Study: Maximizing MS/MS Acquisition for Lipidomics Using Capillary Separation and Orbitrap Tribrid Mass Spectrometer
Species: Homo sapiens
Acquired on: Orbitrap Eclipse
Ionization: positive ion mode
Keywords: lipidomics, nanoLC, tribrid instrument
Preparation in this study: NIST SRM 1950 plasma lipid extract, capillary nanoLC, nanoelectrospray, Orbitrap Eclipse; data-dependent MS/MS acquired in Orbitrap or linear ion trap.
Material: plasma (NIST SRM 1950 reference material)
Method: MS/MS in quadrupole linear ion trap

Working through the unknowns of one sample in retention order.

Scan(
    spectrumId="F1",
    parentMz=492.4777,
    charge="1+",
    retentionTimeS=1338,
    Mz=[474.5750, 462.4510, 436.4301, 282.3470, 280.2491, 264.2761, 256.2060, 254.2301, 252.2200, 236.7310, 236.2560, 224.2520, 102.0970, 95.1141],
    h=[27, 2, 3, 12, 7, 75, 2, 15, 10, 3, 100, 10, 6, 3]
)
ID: Ion formula probably C32H62NO2+. A better scan would help confirm this. Some main peaks are unassigned, so the spectrum may be mixed.

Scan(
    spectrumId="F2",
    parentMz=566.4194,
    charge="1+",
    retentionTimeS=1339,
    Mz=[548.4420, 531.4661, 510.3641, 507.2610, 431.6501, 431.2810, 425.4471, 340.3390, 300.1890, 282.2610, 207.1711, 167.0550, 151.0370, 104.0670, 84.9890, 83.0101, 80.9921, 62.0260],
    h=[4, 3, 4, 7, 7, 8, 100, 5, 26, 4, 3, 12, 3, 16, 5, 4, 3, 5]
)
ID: Ion formula probably C29H61NO7P+. A better scan would help confirm this.

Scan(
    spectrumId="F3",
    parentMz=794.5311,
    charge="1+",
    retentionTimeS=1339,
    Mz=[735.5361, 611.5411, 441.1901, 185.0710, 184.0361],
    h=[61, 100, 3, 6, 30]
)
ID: Ion formula probably C42H78NNaO9P+. A better scan would help confirm this.

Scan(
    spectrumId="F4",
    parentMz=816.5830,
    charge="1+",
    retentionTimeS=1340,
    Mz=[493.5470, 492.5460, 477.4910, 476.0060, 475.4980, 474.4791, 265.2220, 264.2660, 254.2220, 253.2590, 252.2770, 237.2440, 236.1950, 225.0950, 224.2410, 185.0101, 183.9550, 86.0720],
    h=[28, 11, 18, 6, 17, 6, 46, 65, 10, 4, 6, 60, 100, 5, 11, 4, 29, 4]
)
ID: Ion formula probably C44H82NO12+.

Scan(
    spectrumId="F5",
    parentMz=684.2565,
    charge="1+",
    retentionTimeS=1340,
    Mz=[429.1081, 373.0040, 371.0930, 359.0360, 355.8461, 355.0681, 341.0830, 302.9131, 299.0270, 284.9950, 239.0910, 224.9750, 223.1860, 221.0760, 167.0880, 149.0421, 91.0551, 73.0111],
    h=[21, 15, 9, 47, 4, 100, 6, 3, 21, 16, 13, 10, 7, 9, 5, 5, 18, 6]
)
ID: Reads as siloxane background ion. A better scan would help confirm this.

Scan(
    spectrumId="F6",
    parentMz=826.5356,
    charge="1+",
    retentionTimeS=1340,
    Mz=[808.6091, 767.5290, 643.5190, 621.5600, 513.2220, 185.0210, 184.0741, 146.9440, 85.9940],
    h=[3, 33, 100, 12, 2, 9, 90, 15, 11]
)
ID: Ion formula C46H78NNaO8P+; adduct and structure open. A better scan would help confirm this.

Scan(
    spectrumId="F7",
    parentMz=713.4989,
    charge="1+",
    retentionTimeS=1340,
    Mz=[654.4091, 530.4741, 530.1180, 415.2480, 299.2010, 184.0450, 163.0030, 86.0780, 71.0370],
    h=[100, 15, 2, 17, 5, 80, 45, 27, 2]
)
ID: Ion formula probably C37H75KN2O6P+. A better scan would help confirm this.

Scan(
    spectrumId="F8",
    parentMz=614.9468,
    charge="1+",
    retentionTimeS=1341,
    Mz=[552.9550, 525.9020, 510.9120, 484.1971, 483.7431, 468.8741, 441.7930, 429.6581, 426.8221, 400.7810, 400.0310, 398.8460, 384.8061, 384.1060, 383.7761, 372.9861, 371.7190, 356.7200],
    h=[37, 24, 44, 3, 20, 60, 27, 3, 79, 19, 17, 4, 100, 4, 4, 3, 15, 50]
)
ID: Reads as inorganic or metal-containing ion.

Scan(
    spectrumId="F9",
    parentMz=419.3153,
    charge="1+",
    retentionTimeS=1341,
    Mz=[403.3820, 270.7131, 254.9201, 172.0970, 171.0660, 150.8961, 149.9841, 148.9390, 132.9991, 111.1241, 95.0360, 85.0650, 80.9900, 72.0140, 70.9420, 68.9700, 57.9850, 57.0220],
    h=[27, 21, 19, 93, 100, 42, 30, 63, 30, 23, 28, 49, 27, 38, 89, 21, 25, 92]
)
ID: No annotation.

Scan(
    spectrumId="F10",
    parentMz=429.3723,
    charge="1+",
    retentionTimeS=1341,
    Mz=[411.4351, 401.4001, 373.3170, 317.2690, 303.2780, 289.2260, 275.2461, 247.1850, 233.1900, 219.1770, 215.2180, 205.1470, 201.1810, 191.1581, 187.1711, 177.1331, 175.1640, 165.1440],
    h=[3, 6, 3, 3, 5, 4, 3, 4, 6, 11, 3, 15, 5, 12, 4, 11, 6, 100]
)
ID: Ion formula C29H49O2+; adduct and structure open. A better scan would help confirm this. Some main peaks are unassigned, so the spectrum may be mixed.

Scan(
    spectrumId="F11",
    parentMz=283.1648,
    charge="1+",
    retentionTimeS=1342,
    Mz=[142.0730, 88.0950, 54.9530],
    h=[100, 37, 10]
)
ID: Ion formula probably C14H23N2O4+. A better scan would help confirm this.
Structure candidates for C7H11NO2 [2M+H]+, most likely first: 1-morpholin-4-ylprop-2-en-1-one, C=CC(=O)N1CCOCC1 (24%); none of these (76%)

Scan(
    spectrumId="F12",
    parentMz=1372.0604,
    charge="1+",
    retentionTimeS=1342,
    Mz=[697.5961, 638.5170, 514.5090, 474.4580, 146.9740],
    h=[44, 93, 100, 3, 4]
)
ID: Ion formula probably C74H150N4NaO12P2+. This ion alone may not settle the call. Some main peaks are unassigned, so the spectrum may be mixed.

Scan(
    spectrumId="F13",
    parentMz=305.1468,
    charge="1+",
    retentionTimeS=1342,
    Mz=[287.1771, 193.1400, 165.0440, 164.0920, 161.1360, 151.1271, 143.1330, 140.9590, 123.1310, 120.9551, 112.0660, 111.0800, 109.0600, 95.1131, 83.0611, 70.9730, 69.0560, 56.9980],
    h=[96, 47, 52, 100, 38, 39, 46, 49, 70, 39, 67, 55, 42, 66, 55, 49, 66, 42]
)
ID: Ion formula probably C14H22N2NaO4+. This ion alone may not settle the call.

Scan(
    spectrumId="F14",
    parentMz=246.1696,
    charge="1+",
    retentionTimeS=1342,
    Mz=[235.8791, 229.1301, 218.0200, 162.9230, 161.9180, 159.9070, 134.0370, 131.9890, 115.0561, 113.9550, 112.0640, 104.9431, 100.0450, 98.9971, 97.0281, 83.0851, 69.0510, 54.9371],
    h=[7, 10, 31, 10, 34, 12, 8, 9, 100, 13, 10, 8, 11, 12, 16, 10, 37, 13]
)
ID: Ion formula probably C12H24NO4+. A better scan would help confirm this. Some main peaks are unassigned, so the spectrum may be mixed.

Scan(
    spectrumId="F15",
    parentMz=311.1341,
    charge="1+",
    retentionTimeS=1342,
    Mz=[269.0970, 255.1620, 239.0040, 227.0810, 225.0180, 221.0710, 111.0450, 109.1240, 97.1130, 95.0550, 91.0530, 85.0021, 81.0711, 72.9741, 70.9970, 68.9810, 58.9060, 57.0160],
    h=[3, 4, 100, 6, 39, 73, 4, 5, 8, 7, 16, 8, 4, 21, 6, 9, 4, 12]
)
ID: Reads as siloxane background ion. A better scan would help confirm this.

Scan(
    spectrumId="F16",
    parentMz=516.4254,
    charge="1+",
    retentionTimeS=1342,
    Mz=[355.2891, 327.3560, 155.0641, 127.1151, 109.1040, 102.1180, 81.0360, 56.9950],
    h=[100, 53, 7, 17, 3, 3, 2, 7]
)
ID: Ion formula C29H58NO6+; adduct and structure open. Some main peaks are unassigned, so the spectrum may be mixed.

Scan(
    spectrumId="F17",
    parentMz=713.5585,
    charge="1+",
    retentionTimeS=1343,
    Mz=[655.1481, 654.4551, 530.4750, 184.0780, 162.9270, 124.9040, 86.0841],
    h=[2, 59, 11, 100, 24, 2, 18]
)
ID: Ion formula probably C40H78N2O6P+. Some main peaks are unassigned, so the spectrum may be mixed.

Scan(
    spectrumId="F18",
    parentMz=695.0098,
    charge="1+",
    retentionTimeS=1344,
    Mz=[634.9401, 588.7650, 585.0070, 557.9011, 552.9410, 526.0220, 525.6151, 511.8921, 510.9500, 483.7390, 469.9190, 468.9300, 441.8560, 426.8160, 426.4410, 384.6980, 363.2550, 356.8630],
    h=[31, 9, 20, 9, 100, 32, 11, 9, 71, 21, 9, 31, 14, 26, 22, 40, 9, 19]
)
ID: Reads as inorganic or metal-containing ion.

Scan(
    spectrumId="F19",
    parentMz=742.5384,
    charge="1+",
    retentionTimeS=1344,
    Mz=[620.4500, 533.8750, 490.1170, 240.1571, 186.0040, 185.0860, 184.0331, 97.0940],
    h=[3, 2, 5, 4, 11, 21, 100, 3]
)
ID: Ion formula probably C41H77NO8P+. A better scan would help confirm this.

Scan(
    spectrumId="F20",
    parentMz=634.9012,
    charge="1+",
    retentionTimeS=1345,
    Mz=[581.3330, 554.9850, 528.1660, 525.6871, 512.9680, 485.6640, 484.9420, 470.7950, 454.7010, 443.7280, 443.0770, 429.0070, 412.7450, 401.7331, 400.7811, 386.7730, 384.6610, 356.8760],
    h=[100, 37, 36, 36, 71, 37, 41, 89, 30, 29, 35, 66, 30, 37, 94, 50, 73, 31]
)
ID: Reads as inorganic or metal-containing ion.

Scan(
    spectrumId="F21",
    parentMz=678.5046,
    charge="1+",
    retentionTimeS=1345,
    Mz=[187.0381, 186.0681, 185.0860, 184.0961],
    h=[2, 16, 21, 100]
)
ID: Likely the lipid PC 28:0 (C36H72NO8P, [M+H]+). A better scan would help confirm this.

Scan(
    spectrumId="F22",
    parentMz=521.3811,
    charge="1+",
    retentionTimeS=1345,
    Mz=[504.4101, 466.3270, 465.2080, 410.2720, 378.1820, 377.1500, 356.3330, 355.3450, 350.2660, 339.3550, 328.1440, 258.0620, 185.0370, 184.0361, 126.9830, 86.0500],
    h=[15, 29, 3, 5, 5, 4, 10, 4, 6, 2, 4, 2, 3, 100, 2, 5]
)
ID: Ion formula C29H54NaO6+; adduct and structure open. A better scan would help confirm this.

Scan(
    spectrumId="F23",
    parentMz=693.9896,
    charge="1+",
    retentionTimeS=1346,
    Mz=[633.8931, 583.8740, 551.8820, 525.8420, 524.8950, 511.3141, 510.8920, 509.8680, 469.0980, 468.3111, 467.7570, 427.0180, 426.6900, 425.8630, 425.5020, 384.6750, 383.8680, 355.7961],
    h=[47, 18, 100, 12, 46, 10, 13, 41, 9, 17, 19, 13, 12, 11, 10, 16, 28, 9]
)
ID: Reads as inorganic or metal-containing ion.

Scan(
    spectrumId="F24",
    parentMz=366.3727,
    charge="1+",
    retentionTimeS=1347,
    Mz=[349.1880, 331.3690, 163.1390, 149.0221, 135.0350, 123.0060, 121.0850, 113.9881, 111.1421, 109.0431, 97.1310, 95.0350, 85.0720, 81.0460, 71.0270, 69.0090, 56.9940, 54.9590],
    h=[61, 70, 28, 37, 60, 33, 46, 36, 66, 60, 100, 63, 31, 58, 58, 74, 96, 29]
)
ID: Ion formula C24H48NO+; adduct and structure open. A better scan would help confirm this. Some main peaks are unassigned, so the spectrum may be mixed.

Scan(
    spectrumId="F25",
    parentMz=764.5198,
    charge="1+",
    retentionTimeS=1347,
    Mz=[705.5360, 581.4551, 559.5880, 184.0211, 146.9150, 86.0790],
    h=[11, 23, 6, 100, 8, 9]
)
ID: Ion formula probably C41H76NNaO8P+.
